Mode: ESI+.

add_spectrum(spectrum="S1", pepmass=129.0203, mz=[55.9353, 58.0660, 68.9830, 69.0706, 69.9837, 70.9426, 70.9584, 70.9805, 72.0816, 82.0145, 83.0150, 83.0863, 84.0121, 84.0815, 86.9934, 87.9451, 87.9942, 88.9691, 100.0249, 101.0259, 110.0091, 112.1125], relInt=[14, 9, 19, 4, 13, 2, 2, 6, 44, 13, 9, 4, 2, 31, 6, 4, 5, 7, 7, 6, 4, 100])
Unknown. The spectrum may be mixed. tR 39 s. Collision energy 30.

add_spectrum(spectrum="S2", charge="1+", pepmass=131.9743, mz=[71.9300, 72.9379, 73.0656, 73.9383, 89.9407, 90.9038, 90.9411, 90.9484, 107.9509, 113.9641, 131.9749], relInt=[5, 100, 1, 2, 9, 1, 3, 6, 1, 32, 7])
Reads as inorganic or metal-containing ion. Estimated probability 0.80. tR 40 s. Collision energy 30.

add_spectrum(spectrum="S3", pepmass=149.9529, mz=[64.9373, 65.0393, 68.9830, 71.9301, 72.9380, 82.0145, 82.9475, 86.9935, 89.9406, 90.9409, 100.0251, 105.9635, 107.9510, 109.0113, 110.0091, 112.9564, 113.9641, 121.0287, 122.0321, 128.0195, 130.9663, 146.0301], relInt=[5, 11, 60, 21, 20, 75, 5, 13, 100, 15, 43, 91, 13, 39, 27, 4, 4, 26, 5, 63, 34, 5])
Precursor loses CO2 to 105.9635. The spectrum may be mixed. tR 39 s. Collision energy 30.

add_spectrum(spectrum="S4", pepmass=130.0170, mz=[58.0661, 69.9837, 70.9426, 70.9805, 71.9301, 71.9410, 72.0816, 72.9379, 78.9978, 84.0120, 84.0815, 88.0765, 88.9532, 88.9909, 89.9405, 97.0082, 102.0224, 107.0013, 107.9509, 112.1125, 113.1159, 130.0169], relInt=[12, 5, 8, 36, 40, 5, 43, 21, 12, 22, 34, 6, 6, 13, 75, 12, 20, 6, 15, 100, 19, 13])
Unknown. The spectrum may be mixed. tR 39 s. Collision energy 30.

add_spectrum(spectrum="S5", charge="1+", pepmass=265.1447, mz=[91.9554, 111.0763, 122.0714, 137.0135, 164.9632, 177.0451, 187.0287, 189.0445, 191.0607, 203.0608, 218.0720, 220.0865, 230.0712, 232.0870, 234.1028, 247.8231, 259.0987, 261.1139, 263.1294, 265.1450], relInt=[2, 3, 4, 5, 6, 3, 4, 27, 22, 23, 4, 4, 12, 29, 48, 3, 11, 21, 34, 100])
Probably not a sample metabolite as such: calcium adduct ion, CaC12H26O2Na+. Estimated probability 0.68. tR 43 s. Collision energy 30.

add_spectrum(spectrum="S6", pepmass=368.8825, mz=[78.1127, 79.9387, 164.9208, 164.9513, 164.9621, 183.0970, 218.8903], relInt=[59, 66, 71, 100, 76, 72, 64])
Reads as inorganic or metal-containing ion. Estimated probability 0.65. tR 47 s. Collision energy 30.

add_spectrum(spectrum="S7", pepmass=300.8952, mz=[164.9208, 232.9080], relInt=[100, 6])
Reads as inorganic or metal-containing ion. Estimated probability 0.80. tR 47 s. Collision energy 30.

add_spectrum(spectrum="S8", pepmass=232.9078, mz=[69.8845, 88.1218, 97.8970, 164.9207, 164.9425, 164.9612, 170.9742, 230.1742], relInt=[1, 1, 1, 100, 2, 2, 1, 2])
Reads as inorganic or metal-containing ion. Estimated probability 0.65. tR 47 s. Collision energy 30.

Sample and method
Organism or sample type: Homo sapiens
Mass spectrometer: Thermo Q Exactive Orbitrap
Sample: time: 24 h; strain: T24 bladder cancer cell line; material: cultured cells; method: positive mode, reversed phase; treatment: Hypoxia plus glucose restriction; sample source: T24 cells
Data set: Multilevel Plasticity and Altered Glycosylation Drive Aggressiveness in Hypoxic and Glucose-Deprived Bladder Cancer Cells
